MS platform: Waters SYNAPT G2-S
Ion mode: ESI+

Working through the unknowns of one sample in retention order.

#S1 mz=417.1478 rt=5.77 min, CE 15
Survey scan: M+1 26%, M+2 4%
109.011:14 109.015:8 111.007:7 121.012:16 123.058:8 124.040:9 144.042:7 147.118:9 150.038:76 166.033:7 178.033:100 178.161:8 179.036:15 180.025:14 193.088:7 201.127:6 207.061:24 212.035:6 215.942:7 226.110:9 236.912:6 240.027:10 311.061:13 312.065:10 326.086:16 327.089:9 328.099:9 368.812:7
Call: C21H25N2O5S+; most likely C21H24N2O5S as [M+H]+. No structure assigned. Confidence 0.82.
Possible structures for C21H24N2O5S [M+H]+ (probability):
COc1ccc(C2Sc3ccccc3N(CCN(C)O)C(=O)C2OC(C)=O)cc1 21%
something else 79%
Peaks:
109.011: C6H5S+
111.007: C5H3O3+
123.058: C3H11N2OS+
124.040: C6H6NO2+
147.118: C11H15+
150.038: C8H8NS+
166.033: C8H8NOS+
178.033: C9H8NOS+
193.088: C8H17O3S+
201.127: C14H17O+
326.086: C18H16NO3S+ loss of C3H9NO2
328.099: C18H18NO3S+ loss of C3H7NO2

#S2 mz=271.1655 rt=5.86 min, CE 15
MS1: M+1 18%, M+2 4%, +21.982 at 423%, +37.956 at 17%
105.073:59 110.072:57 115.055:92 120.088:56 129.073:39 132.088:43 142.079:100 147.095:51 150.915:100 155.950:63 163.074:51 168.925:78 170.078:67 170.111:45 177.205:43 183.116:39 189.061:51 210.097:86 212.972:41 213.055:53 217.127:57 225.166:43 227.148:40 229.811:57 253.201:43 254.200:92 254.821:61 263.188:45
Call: Ion formula probably C13H23N2O4+. A better scan would help confirm this. Much of the strong signal is not assigned to this ion.

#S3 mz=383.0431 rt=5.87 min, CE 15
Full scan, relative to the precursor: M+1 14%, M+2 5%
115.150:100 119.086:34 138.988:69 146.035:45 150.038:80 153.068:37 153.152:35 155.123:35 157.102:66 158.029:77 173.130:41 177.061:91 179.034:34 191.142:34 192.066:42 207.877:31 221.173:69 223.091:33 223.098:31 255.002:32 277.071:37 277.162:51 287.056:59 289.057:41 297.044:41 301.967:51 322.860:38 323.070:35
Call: Composition C16H15O9S+; not identified further. A better scan would help confirm this.

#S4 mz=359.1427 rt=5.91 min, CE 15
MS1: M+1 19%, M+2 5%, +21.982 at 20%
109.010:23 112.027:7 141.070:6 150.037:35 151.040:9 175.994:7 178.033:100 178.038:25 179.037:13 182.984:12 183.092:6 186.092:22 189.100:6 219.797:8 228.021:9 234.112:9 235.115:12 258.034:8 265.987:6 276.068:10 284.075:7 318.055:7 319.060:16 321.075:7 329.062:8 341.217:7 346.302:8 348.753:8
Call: Ion formula probably C19H23N2O3S+. This spectrum alone may not be enough to confirm it. Confidence 0.78.
Possible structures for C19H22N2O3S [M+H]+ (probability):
CNCCN1C(=O)C(O)C(c2ccc(OC)cc2)Sc2ccccc21 36%
Deacetyl-O-demethyldiltiazem, CN(C)CCN1C(=O)C(O)C(c2ccc(O)cc2)Sc2ccccc21 17%
something else 47%
Peaks:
109.010: C6H5S+
141.070: C11H9+
150.037: C8H8NS+
178.033: C9H8NOS+
183.092: C12H11N2+
186.092: C12H12NO+
234.112: C13H16NO3+
235.115: C14H19OS+
276.068: C14H14NO3S+ loss of C5H9N
284.075: C16H14NO2S+ loss of C3H9NO

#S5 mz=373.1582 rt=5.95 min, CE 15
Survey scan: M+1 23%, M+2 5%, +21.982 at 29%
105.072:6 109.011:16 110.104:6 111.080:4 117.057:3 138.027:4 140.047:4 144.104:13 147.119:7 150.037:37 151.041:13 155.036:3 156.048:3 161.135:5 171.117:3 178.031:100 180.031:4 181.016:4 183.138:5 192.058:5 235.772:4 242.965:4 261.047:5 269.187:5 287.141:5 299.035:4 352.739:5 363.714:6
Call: Likely Desacetyldiltiazem, COc1ccc(C2Sc3ccccc3N(CCN(C)C)C(=O)C2O)cc1 (C20H24N2O3S, [M+H]+). Likely class: Benzothiazepines. Confidence 0.76.
Possible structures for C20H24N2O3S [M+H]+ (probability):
Desacetyldiltiazem, COc1ccc(C2Sc3ccccc3N(CCN(C)C)C(=O)C2O)cc1 76%
something else 24%
Peaks:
105.072: C5H13S+
109.011: C6H5S+
111.080: C7H11O+
150.037: C8H8NS+
178.031: C9H8NOS+
183.138: C11H19O2+

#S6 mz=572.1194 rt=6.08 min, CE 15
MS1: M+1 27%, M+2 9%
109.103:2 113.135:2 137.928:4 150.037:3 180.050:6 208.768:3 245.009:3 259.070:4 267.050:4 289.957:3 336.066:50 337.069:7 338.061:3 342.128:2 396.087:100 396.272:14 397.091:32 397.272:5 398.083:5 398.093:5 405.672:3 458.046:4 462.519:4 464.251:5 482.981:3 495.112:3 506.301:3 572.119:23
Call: Precursor loses C6H8O6 to 396.087. Candidate ion formulas, none certain: C30H22NO11+, score 0.22. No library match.

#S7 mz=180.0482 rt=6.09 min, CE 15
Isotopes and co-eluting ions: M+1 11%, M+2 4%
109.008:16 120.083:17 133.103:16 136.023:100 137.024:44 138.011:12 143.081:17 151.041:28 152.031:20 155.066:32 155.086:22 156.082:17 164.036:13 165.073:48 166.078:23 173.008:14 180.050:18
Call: No formula scored well. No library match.

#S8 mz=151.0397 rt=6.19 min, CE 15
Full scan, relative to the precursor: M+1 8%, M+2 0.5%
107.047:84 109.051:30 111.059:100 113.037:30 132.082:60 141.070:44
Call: Composition C8H7O3+; not identified further. May be an in-source fragment. Much of the strong signal is not assigned to this ion.
